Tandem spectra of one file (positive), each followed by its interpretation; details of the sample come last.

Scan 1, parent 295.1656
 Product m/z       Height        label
      91.054           21      C7H7+
     118.066            7     C8H8N+
     119.046            7
     120.051            8
     132.080            9
     134.992            9
     136.076          100   C8H10NO+
     137.080            6
     143.992            9
     151.096           11   C6H15O4+
     177.003           11
     185.168            6
     234.909           15
     271.993            5
     295.165            5  precursor
Which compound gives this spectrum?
[M+H]+ of C15H22N2O4; a weak lead is H-Tyr-Ile-OH, CCC(C)C(NC(=O)C(N)Cc1ccc(O)cc1)C(=O)O or something close to it. This scan alone may not settle the call. Confidence 0.69. It comes off at 1.9 min.
Chance of each structure for C15H22N2O4 [M+H]+: H-Tyr-Ile-OH, CCC(C)C(NC(=O)C(N)Cc1ccc(O)cc1)C(=O)O: 0.13; H-Tyr-Leu-OH, CC(C)CC(NC(=O)C(N)Cc1ccc(O)cc1)C(=O)O: 0.07; CCCCC(NC(=O)C(N)Cc1ccc(O)cc1)C(=O)O: 0.03; not listed: 0.77

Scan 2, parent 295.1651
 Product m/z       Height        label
      91.055            5
     109.105            2
     119.052            5
     132.102            4
     135.105            2
     136.076          100   C8H10NO+
     137.053            2
     137.079            3
     137.095            4
     176.050            3
     189.010            2
     217.042            4
     239.233            2
     249.161           10 C14H21N2O2+ loss of CH2O2
     277.157            3
     278.139            6 C15H20NO4+ loss of NH3
     291.906            2
     295.165           65  precursor
Best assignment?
[M+H]+ of C15H22N2O4; a weak lead is H-Tyr-Ile-OH, CCC(C)C(NC(=O)C(N)Cc1ccc(O)cc1)C(=O)O or something close to it. Class: Carboxylic acids and derivatives. This scan alone may not settle the call. Confidence 0.69. It comes off at 1.9 min.
Chance of each structure for C15H22N2O4 [M+H]+: H-Tyr-Ile-OH, CCC(C)C(NC(=O)C(N)Cc1ccc(O)cc1)C(=O)O: 0.13; H-Tyr-Leu-OH, CC(C)CC(NC(=O)C(N)Cc1ccc(O)cc1)C(=O)O: 0.07; CCCCC(NC(=O)C(N)Cc1ccc(O)cc1)C(=O)O: 0.03; not listed: 0.77

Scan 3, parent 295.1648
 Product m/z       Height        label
      81.072            5
      86.096            9    C5H12N+
      91.055            5      C7H7+
     119.051           19
     121.066           16
     132.102            8  C6H14NO2+
     133.102            6    C10H13+
     136.075          100   C8H10NO+
     137.073            8
     147.042            4
     147.111            5
     201.083            4
     216.138            5 C14H18NO+ loss of CH5NO3
     247.070            7
     253.018            5
     267.109            4
     279.139            4
     295.165           26  precursor
What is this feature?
[M+H]+ of C15H22N2O4; a weak lead is H-Tyr-Leu-OH, CC(C)CC(NC(=O)C(N)Cc1ccc(O)cc1)C(=O)O or something close to it. Class: Carboxylic acids and derivatives. This scan alone may not settle the call. Confidence 0.69. It comes off at 1.9 min.

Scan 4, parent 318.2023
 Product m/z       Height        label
      86.097            5    C5H12N+
     123.077            6
     132.100            6
     159.112          100 C7H15N2O2+
     160.115           18
     168.107            5
     180.071            5
     187.106           59
     188.109           13
     203.082            6
     204.107            5
     215.132            5
     225.087            7
     231.170            8 C11H23N2O3+ loss of C3H5NO2
     259.096            8
     275.160            6 C12H23N2O5+ loss of C2H5N
     284.089            5
     291.146            6
Annotation?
Likely formula C14H27N3O5 ([M+H]+, ion C14H28N3O5+). This scan alone may not settle the call. Confidence 0.73. It comes off at 2.0 min.
Chance of each structure for C14H27N3O5 [M+H]+: Ser-Ile-Val, CCC(C)C(NC(=O)C(N)CO)C(=O)NC(C(=O)O)C(C)C: 0.16; Ser-Leu-Val, CC(C)CC(NC(=O)C(N)CO)C(=O)NC(C(=O)O)C(C)C: 0.07; Leu-Ser-Val, CC(C)CC(N)C(=O)NC(CO)C(=O)NC(C(=O)O)C(C)C: 0.05; not listed: 0.72

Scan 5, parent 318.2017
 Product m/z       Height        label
      88.039            5   C3H6NO2+
     105.033            5     C7H5O+
     115.102            4
     121.957            6
     124.081            4
     132.101           18
     146.059            5    C9H8NO+
     159.050            6
     159.113          100 C7H15N2O2+
     160.113           14
     173.129            5 C8H17N2O2+
     187.106           43
     188.109            9
     189.117            6
     189.142            5
     245.118            6
     262.077            5
     316.130            4
Which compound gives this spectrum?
Likely formula C14H27N3O5 ([M+H]+, ion C14H28N3O5+). This scan alone may not settle the call. Confidence 0.71. It comes off at 2.0 min.
Chance of each structure for C14H27N3O5 [M+H]+: Ser-Val-Ile, CCC(C)C(NC(=O)C(NC(=O)C(N)CO)C(C)C)C(=O)O: 0.14; Ser-Ile-Val, CCC(C)C(NC(=O)C(N)CO)C(=O)NC(C(=O)O)C(C)C: 0.08; Ser-Leu-Val, CC(C)CC(NC(=O)C(N)CO)C(=O)NC(C(=O)O)C(C)C: 0.07; Ser-Val-Leu, CC(C)CC(NC(=O)C(NC(=O)C(N)CO)C(C)C)C(=O)O: 0.06; Leu-Ser-Val, CC(C)CC(N)C(=O)NC(CO)C(=O)NC(C(=O)O)C(C)C: 0.05; not listed: 0.60

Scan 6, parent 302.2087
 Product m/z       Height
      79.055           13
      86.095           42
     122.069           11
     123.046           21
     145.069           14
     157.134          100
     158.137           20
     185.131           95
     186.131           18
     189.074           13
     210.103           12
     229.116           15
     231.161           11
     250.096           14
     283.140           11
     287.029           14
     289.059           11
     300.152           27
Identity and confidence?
Tentative composition C14H28N3O4+. This scan alone may not settle the call. Much of the strong signal is not assigned to this ion. It comes off at 2.1 min.

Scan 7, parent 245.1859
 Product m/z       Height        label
      86.072            3
      86.096          100    C5H12N+
      87.100            3
     109.126            3
     132.104           19
     136.995            3
     144.078            4
     159.960            3
     160.078            3
     170.083            4
     174.058            3
     175.044            3
     185.047            2
     187.038            3
     196.073            3
     199.183           11
     215.129            6
     245.190           20
Best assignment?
Likely formula C12H24N2O3 ([M+H]+, ion C12H25N2O3+). This scan alone may not settle the call. Confidence 0.90. It comes off at 2.1 min.
Chance of each structure for C12H24N2O3 [M+H]+: Leucylleucine, CC(C)CC(N)C(=O)NC(CC(C)C)C(=O)O: 0.25; H-Leu-Ile-OH, CCC(C)C(NC(=O)C(N)CC(C)C)C(=O)O: 0.11; Isoleucylisoleucine, CCC(C)C(N)C(=O)NC(C(=O)O)C(C)CC: 0.05; H-Ile-Leu-OH, CCC(C)C(N)C(=O)NC(CC(C)C)C(=O)O: 0.04; not listed: 0.55

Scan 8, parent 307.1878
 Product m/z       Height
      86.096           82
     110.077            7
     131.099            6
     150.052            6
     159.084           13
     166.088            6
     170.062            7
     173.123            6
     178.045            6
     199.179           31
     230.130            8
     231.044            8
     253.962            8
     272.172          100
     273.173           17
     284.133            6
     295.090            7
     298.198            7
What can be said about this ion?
Low-mass fragments fit 86.096 C5H12N+. Often a marker: 86.096 (leucine or isoleucine immonium); isomers are possible. It comes off at 2.1 min.

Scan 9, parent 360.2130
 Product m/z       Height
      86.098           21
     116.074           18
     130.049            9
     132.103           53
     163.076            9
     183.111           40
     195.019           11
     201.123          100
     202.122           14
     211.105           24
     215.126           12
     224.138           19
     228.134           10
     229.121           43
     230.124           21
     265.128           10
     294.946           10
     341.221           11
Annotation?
Likely formula C16H29N3O6 ([M+H]+, ion C16H30N3O6+). It comes off at 2.1 min.

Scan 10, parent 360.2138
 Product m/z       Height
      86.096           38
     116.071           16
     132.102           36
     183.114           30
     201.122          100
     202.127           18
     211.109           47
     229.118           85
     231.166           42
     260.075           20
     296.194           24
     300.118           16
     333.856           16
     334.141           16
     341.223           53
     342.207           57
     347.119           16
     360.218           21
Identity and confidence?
Tentative composition C16H30N3O6+. This scan alone may not settle the call. It comes off at 2.1 min.

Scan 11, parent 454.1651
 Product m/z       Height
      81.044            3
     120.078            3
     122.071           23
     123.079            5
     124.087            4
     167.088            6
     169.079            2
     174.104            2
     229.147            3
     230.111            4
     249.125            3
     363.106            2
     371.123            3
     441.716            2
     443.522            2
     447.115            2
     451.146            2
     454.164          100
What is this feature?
Low-mass fragments fit 124.087 C6H10N3+, 122.071 C6H8N3+, 81.044 C4H5N2+. It comes off at 2.1 min.

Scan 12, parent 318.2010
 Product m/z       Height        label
      84.046            8
      86.094           13
     120.078            6
     136.075            7   C8H10NO+
     153.104            6
     159.112          100 C7H15N2O2+
     169.101            7    C13H13+
     173.129           16 C8H17N2O2+
     187.105           40
     200.185            7
     201.122            7
     203.135            7
     228.100            7
     231.169           12 C11H23N2O3+ loss of C3H5NO2
     248.070            8
     255.112            7
     296.144            9
     299.193            6
What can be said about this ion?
Likely formula C14H27N3O5 ([M+H]+, ion C14H28N3O5+). This scan alone may not settle the call. Confidence 0.80. It comes off at 2.2 min.
Chance of each structure for C14H27N3O5 [M+H]+: Ser-Ile-Val, CCC(C)C(NC(=O)C(N)CO)C(=O)NC(C(=O)O)C(C)C: 0.21; Ser-Leu-Val, CC(C)CC(NC(=O)C(N)CO)C(=O)NC(C(=O)O)C(C)C: 0.15; Leu-Ser-Val, CC(C)CC(N)C(=O)NC(CO)C(=O)NC(C(=O)O)C(C)C: 0.03; not listed: 0.61

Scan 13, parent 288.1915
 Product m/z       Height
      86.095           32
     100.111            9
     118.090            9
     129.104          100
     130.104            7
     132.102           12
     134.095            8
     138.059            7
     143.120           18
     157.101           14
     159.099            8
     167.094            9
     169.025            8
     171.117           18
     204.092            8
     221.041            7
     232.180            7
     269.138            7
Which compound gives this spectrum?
Tentative composition C13H26N3O4+. Much of the strong signal is not assigned to this ion. It comes off at 2.2 min.

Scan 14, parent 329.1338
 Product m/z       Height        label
      86.096            7    C5H12N+
     135.058            5
     149.071            5   C8H9N2O+
     161.073            9
     181.056            5
     193.059            5
     221.092            5 C11H13N2O3+
     226.095            6
     233.092           10 C12H13N2O3+ loss of C2H8O4
     253.118           12 C12H17N2O4+ loss of C2H4O3
     279.097          100 C13H15N2O5+ loss of CH6O2
     280.102           22
     281.117            6
     283.128           16 C13H19N2O5+ loss of CH2O2
     299.122           22
     300.126            5
     312.124            6
     329.134           73  precursor
Identity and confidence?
Likely formula C14H20N2O7 ([M+H]+, ion C14H21N2O7+). This scan alone may not settle the call. Confidence 0.90. It comes off at 2.2 min.
Chance of each structure for C14H20N2O7 [M+H]+: COC1=C(NCC(=O)O)C=C(CO)CC1=NC(C(=O)O)C(C)O (in silico): 0.09; CC=C(NC1=C(OC)C(=NCC(=O)O)CC(O)(CO)C1)C(=O)O: 0.06; not listed: 0.85

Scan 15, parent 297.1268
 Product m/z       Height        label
     119.050           10     C8H7O+
     120.080          100    C8H10N+
     128.070            9  C6H10NO2+
     129.102           19  C6H13N2O+
     138.091           12   C8H12NO+
     148.110            9
     156.102            9  C8H14NO2+
     166.049           12   C8H8NO3+
     184.071           10
     186.115           12 C12H14N2+•
     187.087           12 C11H11N2O+
     238.042           14
     246.181           13
     247.096           12
     251.108           11
     254.172           16
     256.092           10
     265.149           11
Annotation?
Tentative composition C14H21N2O3S+. This scan alone may not settle the call. Confidence 0.72. It comes off at 2.2 min.

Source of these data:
Source: Homo sapiens
MS platform: maXis
This injection: method: reverse phase C18, ESI positive, maXis II; material: feces; clinical group: healthy; extract: methanol-water (1:1)
Data set: twin study
